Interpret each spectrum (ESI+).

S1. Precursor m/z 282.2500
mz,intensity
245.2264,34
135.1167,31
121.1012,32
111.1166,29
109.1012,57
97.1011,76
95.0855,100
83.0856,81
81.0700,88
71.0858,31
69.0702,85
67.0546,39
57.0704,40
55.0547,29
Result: Small ions: 81.0700 C6H9+, 71.0858 C5H11+, 69.0702 C5H9+, 67.0546 C5H7+, 57.0704 C4H9+. No formula scored well. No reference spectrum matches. Elutes at 447 s.

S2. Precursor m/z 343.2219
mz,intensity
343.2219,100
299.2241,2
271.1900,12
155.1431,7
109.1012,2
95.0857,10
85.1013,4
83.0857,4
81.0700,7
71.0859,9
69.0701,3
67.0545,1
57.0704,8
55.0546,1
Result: Small ions: 155.1431 C10H19O+, 95.0857 C7H11+, 81.0700 C6H9+, 71.0859 C5H11+, 57.0704 C4H9+. Tentative formulas, best first: C17H31N2O5+ (score 0.29, explains 90%). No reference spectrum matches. Elutes at 440 s.

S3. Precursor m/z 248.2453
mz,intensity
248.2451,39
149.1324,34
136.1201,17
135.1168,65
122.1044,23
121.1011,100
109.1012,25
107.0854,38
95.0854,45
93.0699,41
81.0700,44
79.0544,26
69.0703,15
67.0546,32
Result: No formula scored well. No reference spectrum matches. Elutes at 444 s.

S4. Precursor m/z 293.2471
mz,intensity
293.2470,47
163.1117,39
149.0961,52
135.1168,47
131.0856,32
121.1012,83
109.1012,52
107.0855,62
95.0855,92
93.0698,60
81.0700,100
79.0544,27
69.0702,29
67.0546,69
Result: A weak lead: FA 18:3 methyl ester, C19H32O2, [M+H]+. Elutes at 452 s.

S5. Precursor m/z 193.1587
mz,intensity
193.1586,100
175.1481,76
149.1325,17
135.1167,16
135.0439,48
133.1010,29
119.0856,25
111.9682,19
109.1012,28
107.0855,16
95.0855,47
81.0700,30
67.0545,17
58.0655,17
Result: Precursor loses H2O to 175.1481. Likely formula C13H20O ([M+H]+, ion C13H21O+). Elutes at 442 s.

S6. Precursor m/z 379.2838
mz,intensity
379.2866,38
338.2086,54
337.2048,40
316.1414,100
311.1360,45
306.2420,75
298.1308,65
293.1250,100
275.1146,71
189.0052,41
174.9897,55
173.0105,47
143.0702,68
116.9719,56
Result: Best ion formula, uncertain: C23H39O4+. Much of the strong signal is not assigned to this ion. Elutes at 451 s.

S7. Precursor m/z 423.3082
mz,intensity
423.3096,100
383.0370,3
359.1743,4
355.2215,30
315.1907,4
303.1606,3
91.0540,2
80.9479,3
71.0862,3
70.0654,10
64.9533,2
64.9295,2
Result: Small ions: 91.0540 C7H7+, 71.0862 C5H11+, 70.0654 C4H8N+. Possible markers: 70.0654 (proline immonium). No formula scored well. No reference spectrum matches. Elutes at 452 s.

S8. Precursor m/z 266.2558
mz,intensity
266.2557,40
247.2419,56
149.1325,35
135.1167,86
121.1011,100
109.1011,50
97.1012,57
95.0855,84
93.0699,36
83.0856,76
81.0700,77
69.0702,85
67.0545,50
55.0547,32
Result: Small ions: 55.0547 C4H7+. No formula scored well. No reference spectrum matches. Elutes at 443 s.

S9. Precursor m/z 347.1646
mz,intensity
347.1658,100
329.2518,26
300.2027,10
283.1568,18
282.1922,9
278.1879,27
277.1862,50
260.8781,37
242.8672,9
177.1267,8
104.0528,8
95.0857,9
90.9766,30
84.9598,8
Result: Composition C18H28NaO3S+; not identified further. Another ion of the same compound would help confirm this. Elutes at 450 s.

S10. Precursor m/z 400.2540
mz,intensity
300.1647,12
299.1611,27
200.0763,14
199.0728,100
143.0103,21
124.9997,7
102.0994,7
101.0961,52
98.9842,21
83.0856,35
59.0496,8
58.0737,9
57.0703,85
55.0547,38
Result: [M+H]+ of C18H39O7P, probably Tri(butoxyethyl)phosphate, CCCCOCCOP(=O)(OCCOCCCC)OCCOCCCC. Likely class: Organic phosphoric acids and derivatives. What was isolated is the M+1 isotope of that ion. Elutes at 445 s.

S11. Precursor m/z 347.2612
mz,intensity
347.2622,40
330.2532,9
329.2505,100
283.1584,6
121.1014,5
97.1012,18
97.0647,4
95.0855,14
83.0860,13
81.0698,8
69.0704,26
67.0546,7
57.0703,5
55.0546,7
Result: Precursor loses H2O to 329.2505. Small ions: 97.1012 C7H13+, 95.0855 C7H11+, 83.0860 C6H11+, 81.0698 C6H9+, 69.0704 C5H9+. Tentative formulas, best first: C19H39O3S+ (score 0.58, explains 72%). The first would be C19H38O3S as [M+H]+. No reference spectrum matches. Elutes at 447 s.

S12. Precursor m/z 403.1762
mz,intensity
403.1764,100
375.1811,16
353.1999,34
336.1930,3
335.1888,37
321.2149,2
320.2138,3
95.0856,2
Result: Precursor loses CO to 375.1811. Small ions: 95.0856 C7H11+. No formula scored well. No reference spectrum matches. Elutes at 452 s.

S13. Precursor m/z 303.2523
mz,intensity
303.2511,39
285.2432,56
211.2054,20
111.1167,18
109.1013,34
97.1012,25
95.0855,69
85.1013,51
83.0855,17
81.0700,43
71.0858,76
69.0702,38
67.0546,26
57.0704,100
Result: Likely formula C17H34O4 ([M+H]+, ion C17H35O4+). Likely class: Glycerolipids. Elutes at 455 s.

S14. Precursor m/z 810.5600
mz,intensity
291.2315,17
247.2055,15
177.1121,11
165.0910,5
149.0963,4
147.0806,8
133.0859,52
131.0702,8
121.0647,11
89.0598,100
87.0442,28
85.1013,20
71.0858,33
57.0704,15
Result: [M+NH4]+ of C41H76O14; a weak lead is CCCCCCCCCc1ccc(OCCOCCOCCOCCOCCOCCOCCOCCOCCOCCOCCOCCOCCO)cc1 or something close to it. Elutes at 455 s.
Candidates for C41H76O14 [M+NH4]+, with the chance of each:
CCCCCCCCCc1ccc(OCCOCCOCCOCCOCCOCCOCCOCCOCCOCCOCCOCCOCCO)cc1 0.23
CCCCCCC(C)(C)c1ccc(OCCOCCOCCOCCOCCOCCOCCOCCOCCOCCOCCOCCOCCO)cc1 0.05
CCC(C)CCC(CC)c1ccc(OCCOCCOCCOCCOCCOCCOCCOCCOCCOCCOCCOCCOCCO)cc1 0.05
CCCCCC(C)(CC)c1ccc(OCCOCCOCCOCCOCCOCCOCCOCCOCCOCCOCCOCCOCCO)cc1 0.03
none of these 0.64

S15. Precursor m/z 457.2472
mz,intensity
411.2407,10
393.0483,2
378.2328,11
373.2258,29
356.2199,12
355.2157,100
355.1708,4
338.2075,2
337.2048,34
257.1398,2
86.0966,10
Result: Small ions: 86.0966 C5H12N+. Tentative formulas, best first: C21H37N4O5S+ (score 0.11, explains 91%). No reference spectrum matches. Elutes at 450 s.

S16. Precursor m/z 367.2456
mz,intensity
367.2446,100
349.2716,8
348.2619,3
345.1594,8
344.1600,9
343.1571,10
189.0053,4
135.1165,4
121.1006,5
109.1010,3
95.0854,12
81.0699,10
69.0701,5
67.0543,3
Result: Best ion formula, uncertain: C19H36NaO5+. Another ion of the same compound would help confirm this. Elutes at 440 s.

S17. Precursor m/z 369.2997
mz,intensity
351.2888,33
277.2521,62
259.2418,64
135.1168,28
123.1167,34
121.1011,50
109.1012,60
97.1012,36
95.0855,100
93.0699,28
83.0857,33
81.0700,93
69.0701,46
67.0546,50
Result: Precursor loses H2O to 351.2888. Probably MG 19:2, C22H40O4, as [M+H]+. Elutes at 441 s.

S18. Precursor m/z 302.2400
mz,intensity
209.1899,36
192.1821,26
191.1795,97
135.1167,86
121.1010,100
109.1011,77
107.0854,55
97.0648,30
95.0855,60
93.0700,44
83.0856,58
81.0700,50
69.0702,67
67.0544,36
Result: Best ion formula, uncertain: C17H33O4+. What was isolated is the M+1 isotope of that ion. Elutes at 442 s.

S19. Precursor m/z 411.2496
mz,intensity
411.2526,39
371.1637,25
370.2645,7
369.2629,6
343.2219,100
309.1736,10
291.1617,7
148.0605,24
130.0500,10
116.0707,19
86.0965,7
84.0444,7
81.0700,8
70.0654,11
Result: Small ions: 130.0500 C5H8NO3+, 116.0707 C5H10NO2+, 84.0444 C4H6NO+, 81.0700 C6H9+, 70.0654 C4H8N+. No formula scored well. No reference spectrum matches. Elutes at 448 s.

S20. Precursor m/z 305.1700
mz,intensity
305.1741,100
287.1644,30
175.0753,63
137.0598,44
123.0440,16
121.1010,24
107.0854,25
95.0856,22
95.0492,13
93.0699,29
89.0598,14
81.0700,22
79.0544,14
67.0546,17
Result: Small ions: 121.1010 C9H13+, 107.0854 C8H11+, 95.0856 C7H11+, 93.0699 C7H9+, 81.0700 C6H9+. No formula scored well. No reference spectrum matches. Elutes at 453 s.

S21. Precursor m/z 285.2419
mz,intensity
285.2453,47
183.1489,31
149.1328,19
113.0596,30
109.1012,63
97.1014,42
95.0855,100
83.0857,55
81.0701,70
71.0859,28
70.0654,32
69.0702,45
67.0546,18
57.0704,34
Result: Small ions: 109.1012 C8H13+, 95.0855 C7H11+, 83.0857 C6H11+, 81.0701 C6H9+, 69.0702 C5H9+. No formula scored well. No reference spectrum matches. Elutes at 450 s.

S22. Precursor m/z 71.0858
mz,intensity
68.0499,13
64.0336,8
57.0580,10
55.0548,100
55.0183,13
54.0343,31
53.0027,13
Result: Composition C5H11+; not identified further. May be an in-source fragment. Elutes at 454 s.

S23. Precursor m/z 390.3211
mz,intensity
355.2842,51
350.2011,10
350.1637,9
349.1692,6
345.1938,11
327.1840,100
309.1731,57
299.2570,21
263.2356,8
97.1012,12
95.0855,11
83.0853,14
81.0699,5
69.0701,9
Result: Precursor loses H2O + NH3 to 355.2842, C3H9NO2 to 299.2570. Likely formula C21H40O5 ([M+NH4]+, ion C21H44NO5+). Much of the strong signal is not assigned to this ion. Elutes at 448 s.

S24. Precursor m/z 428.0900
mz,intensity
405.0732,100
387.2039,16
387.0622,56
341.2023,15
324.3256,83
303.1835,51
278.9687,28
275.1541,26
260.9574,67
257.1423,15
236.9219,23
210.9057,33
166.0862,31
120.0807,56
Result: Small ions: 120.0807 C8H10N+. Possible markers: 120.0807 (phenylalanine immonium). No formula scored well. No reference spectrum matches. Elutes at 451 s.

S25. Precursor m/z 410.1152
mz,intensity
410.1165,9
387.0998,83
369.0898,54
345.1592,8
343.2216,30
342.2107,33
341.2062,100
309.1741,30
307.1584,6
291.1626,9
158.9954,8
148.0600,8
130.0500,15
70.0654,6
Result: Small ions: 130.0500 C5H8NO3+, 70.0654 C4H8N+. No formula scored well. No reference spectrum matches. Elutes at 451 s.

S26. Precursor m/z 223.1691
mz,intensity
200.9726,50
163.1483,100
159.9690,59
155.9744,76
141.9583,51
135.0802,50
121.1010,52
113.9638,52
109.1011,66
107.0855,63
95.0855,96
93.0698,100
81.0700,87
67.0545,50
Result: Precursor loses C2H4O2 to 163.1483. Best ion formula, uncertain: C14H23O2+. Elutes at 445 s.

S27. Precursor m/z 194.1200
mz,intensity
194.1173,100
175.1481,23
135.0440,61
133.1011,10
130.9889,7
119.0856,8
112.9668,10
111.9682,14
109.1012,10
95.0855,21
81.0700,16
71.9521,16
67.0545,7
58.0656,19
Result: Likely formula C11H15NO2 ([M+H]+, ion C11H16NO2+). Elutes at 442 s.

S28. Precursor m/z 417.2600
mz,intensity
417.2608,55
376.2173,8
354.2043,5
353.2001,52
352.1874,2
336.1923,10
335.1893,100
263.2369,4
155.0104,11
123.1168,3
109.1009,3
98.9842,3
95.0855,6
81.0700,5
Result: Small ions: 95.0855 C7H11+, 81.0700 C6H9+. No formula scored well. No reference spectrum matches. Elutes at 450 s.

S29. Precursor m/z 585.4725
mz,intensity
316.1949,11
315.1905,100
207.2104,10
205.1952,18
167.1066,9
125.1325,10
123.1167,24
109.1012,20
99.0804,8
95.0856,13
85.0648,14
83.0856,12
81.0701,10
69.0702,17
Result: Small ions: 123.1167 C9H15+, 109.1012 C8H13+, 95.0856 C7H11+, 85.0648 C5H9O+, 69.0702 C5H9+. No formula scored well. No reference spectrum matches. Elutes at 440 s.

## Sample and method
Organism or sample type: Escherichia coli
MS platform: Q Exactive
Study design: Untargeted metabolomics of cheese-associated microbial cultures, including bacterial and fungal isolates grown alone and in co-culture with E. coli strains. The design includes monocultures and pairwise co-cultures plus solvent, wash and standard runs.
Preparation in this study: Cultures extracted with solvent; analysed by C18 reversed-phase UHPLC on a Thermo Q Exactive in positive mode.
Sample: method: C18 RP-UHPLC positive, Q Exactive
Data set: cheese cultures - Jan 2018
